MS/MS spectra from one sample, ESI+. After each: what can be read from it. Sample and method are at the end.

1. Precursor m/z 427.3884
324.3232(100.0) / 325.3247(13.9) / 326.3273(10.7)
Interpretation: Tentative composition C25H51N2O3+. A better scan would help confirm this. Observed at 392 s.

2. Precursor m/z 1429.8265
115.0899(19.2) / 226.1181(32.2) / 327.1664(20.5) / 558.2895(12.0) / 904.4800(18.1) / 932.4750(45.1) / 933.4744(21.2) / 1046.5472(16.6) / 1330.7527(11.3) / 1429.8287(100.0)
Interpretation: No formula scored well. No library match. Observed at 333 s.

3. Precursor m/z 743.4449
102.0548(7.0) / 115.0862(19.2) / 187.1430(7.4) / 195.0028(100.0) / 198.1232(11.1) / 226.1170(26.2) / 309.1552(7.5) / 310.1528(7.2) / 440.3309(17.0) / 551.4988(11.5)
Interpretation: Low-mass fragments fit 115.0862 C5H11N2O+, 102.0548 C4H8NO2+. No formula scored well. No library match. Observed at 382 s.

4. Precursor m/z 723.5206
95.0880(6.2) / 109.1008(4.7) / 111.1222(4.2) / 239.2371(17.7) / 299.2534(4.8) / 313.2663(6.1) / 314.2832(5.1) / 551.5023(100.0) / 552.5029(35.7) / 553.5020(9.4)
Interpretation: Tentative composition C38H76O10P+. Observed at 471 s.
Assigned peaks: 109.1008 C8H13+; 239.2371 C16H31O+; 551.5023 C35H67O4+

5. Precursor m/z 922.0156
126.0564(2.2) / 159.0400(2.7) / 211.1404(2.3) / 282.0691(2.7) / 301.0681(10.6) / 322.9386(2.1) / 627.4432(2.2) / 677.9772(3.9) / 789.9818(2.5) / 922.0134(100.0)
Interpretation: Precursor loses C5H8O4 to 789.9818. Low-mass fragments fit 126.0564 C6H8NO2+. No formula scored well. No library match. Observed at 164 s.

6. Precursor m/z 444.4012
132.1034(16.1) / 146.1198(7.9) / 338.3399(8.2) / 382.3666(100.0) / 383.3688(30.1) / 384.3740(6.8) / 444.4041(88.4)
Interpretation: [M+H]+ of C26H53NO4; a weak lead is CCCCCCCCC=CCCCCCCCCN(CCOCCO)CCOCCO or something close to it. A better scan would help confirm this. Observed at 378 s.
Assigned peaks: 132.1034 C6H14NO2+; 338.3399 C22H44NO+; 382.3666 C24H48NO2+ loss of C2H6O2; 444.4041 precursor
Structure candidates for C26H53NO4 [M+H]+, most likely first: CCCCCCCCC=CCCCCCCCCN(CCOCCO)CCOCCO: 60%; none of these: 40%

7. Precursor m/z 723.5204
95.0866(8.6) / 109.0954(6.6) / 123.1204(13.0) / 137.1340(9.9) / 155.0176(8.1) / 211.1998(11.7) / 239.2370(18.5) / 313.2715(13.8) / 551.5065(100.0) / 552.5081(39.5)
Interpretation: Tentative composition C38H76O10P+. Observed at 407 s.
Assigned peaks: 95.0866 C7H11+; 137.1340 C10H17+; 155.0176 C3H7O7+; 239.2370 C16H31O+; 551.5065 C35H67O4+

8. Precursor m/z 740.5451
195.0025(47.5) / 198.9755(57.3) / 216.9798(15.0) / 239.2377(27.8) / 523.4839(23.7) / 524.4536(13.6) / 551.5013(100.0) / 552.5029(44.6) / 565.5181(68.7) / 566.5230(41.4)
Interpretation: Tentative composition C38H79NO10P+. Likely class: Glycerophospholipids. Observed at 518 s.
Assigned peaks: 239.2377 C16H31O+; 565.5181 C36H69O4+

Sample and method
Species: Bacillus subtilis
Mass spectrometer: maXis
Strain: EA-CB0015
Genotype: morphotype S
Data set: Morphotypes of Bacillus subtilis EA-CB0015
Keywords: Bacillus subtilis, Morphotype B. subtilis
